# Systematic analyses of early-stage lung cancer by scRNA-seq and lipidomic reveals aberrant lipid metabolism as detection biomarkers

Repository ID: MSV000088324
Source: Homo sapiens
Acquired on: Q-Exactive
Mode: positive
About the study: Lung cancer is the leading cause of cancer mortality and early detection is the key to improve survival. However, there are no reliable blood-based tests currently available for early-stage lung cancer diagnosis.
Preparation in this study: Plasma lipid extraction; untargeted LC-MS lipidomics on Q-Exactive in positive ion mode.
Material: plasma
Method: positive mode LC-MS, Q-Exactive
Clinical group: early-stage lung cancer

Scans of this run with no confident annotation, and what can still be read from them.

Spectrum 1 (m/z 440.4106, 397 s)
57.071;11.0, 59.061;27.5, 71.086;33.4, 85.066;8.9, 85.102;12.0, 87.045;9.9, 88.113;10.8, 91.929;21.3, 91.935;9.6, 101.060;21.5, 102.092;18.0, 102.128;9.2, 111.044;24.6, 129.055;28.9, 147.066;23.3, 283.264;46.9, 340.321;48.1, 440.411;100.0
C27H54NO3+; most likely C27H53NO3 as [M+H]+. No structure assigned. A better scan would help confirm this. Confidence 0.90.
Annotated peaks: 57.071: C4H9+; 71.086: C5H11+; 85.066: C5H9O+; 85.102: C6H13+; 87.045: C4H7O2+; 88.113: C5H14N+; 101.060: C5H9O2+; 102.092: C5H12NO+; 102.128: C6H16N+; 111.044: C6H7O2+; 129.055: C6H9O3+; 283.264: C18H35O2+ (loss of C9H19NO); 340.321: C21H42NO2+ (loss of C6H12O); 440.411: C27H54NO3+ precursor
Possible structures for C27H53NO3 [M+H]+ (probability): CCCCCCCCCCCCCCCC(=O)OCCN1C(C)(C)CC(O)CC1(C)C (in silico) (0.18); none of these (0.82)

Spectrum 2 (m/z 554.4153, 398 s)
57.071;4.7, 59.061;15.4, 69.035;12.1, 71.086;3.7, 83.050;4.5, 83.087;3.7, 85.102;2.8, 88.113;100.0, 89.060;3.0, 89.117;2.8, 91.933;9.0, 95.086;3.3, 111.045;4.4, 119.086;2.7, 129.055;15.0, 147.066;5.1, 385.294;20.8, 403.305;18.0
Small ions: 88.113 C5H14N+, 69.035 C4H5O+, 59.061 C2H7N2+. Tentative formulas, best first: C30H56N3O6+ (score 0.09, explains 86%). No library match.

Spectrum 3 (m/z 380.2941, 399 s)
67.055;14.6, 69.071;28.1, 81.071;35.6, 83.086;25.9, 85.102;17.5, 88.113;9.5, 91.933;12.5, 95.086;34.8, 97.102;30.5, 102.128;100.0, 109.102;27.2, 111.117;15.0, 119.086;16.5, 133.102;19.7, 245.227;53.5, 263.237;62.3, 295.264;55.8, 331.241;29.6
Small ions: 133.102 C10H13+, 119.086 C9H11+, 111.117 C8H15+, 109.102 C8H13+, 102.128 C6H16N+, 97.102 C7H13+, 95.086 C7H11+, 88.113 C5H14N+, 85.102 C6H13+, 83.086 C6H11+, 81.071 C6H9+, 69.071 C5H9+, 67.055 C5H7+. Tentative formulas, best first: C19H43NO4P+ (score 0.29, explains 94%). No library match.

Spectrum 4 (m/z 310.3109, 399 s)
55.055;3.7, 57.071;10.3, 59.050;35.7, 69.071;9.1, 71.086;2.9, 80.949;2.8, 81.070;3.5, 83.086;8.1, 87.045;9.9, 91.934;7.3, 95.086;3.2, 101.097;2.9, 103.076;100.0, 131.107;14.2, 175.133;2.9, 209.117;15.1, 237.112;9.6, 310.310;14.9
Tentative composition C20H40NO+. Much of the strong signal is not assigned to this ion.

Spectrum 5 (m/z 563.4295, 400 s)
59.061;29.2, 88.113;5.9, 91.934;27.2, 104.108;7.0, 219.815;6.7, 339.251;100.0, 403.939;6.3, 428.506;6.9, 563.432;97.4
Small ions: 104.108 C5H14NO+, 88.113 C5H14N+, 59.061 C2H7N2+. Formula: undetermined. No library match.

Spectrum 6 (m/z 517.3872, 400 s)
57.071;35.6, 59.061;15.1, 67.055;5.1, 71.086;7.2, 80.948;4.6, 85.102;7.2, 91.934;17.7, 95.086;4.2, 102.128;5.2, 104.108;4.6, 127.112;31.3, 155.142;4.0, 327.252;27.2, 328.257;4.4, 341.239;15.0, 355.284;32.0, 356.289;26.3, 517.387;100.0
Small ions: 104.108 C5H14NO+, 102.128 C6H16N+, 95.086 C7H11+, 85.102 C6H13+, 71.086 C5H11+, 67.055 C5H7+, 59.061 C2H7N2+, 57.071 C4H9+. Formula: undetermined. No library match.

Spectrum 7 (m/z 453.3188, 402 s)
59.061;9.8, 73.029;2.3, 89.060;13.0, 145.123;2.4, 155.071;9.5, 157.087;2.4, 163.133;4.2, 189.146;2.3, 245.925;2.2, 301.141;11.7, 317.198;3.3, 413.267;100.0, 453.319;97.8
Tentative composition C24H46NaO6+. A better scan would help confirm this. Much of the strong signal is not assigned to this ion.

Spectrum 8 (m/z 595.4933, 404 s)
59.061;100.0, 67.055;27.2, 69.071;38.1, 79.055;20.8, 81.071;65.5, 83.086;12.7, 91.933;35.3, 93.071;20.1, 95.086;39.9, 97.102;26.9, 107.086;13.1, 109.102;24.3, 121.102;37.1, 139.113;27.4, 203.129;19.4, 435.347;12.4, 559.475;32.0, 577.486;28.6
Tentative composition C36H67O6+. Confidence 0.88.
Annotated peaks: 67.055: C5H7+; 69.071: C5H9+; 79.055: C6H7+; 81.071: C6H9+; 83.086: C6H11+; 93.071: C7H9+; 95.086: C7H11+; 97.102: C7H13+; 107.086: C8H11+; 109.102: C8H13+; 121.102: C9H13+; 139.113: C9H15O+; 203.129: C10H19O4+; 435.347: C27H47O4+ (loss of C9H20O2); 559.475: C36H63O4+ (loss of 2 H2O); 577.486: C36H65O5+ (loss of H2O)

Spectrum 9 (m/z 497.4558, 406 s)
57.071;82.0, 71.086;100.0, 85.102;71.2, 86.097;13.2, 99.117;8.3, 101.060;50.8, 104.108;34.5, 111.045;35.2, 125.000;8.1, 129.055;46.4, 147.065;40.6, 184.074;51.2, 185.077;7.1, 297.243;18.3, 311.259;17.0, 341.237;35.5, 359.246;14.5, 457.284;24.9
Small ions: 104.108 C5H14NO+, 99.117 C7H15+, 86.097 C5H12N+, 85.102 C6H13+, 71.086 C5H11+, 57.071 C4H9+. Commonly read as 104.108 (choline), though other structures fit. Formula: undetermined. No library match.

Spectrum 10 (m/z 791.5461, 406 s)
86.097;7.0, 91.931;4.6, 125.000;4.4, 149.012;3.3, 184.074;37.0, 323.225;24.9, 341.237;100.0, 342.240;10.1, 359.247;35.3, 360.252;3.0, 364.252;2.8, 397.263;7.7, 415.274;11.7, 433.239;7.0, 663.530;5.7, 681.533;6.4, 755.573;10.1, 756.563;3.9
Losses from the precursor: HCl to 755.573. Small ions: 86.097 C5H12N+. Formula: undetermined. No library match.

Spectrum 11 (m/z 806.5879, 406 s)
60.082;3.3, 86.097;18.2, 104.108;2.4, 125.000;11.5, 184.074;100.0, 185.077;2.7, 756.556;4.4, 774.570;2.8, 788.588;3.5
Tentative composition C43H85NO10P+. A better scan would help confirm this. Confidence 0.73.
Annotated peaks: 86.097: C5H12N+; 125.000: C2H6O4P+; 184.074: C5H15NO4P+; 756.556: C42H79NO8P+ (loss of CH6O2)

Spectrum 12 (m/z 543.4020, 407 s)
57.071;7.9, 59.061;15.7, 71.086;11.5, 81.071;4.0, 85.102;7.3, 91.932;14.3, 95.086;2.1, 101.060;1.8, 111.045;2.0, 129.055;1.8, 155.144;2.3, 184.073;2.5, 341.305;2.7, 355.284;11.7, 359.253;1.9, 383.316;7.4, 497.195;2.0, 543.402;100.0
Tentative composition C32H56NaO5+. Another ion of the same compound would help confirm this. Confidence 0.66.
Annotated peaks: 57.071: C4H9+; 71.086: C5H11+; 81.071: C6H9+; 85.102: C6H13+; 95.086: C7H11+; 101.060: C5H9O2+; 111.045: C6H7O2+; 129.055: C6H9O3+; 155.144: C10H19O+; 184.073: C9H12O4+•; 341.305: C21H41O3+; 543.402: C32H56NaO5+ precursor

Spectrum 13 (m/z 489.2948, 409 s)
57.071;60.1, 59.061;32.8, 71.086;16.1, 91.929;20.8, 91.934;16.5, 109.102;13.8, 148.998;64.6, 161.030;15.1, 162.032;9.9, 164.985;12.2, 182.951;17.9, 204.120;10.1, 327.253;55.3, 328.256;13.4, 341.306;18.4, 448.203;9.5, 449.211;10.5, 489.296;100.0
C23H47NaO7P+; most likely C23H47O7P as [M+Na]+. No structure assigned. Likely class: Glycerophospholipids. A better scan would help confirm this. Confidence 0.90.
Annotated peaks: 57.071: C4H9+; 71.086: C5H11+; 109.102: C8H13+; 148.998: C2H7NaO4P+; 341.306: C21H41O3+ (loss of C2H6NaO4P); 489.296: C23H47NaO7P+ precursor
Possible structures for C23H47O7P [M+Na]+ (probability): CCCCCCCCCCCCCCCCCC(=O)OCC(O)COP(=O)(OC)OC (in silico) (0.11); CCCCCCCCCCCCCCCCCC(=O)OCC(O)COP(=O)(O)OCC (in silico) (0.06); none of these (0.83)

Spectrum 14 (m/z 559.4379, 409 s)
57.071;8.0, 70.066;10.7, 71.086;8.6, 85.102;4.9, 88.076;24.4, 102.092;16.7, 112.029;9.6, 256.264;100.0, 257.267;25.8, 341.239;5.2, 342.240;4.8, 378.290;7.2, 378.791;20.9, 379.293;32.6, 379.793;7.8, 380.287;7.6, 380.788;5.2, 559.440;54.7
Small ions: 88.076 C4H10NO+, 71.086 C5H11+, 70.066 C4H8N+, 57.071 C4H9+. Formula: undetermined. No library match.

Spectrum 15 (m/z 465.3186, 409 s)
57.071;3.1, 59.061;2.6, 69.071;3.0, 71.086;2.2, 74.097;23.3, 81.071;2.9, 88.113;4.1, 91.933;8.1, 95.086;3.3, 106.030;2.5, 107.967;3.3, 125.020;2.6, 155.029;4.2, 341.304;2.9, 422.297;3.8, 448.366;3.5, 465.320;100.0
Tentative composition C25H46NaO6+.
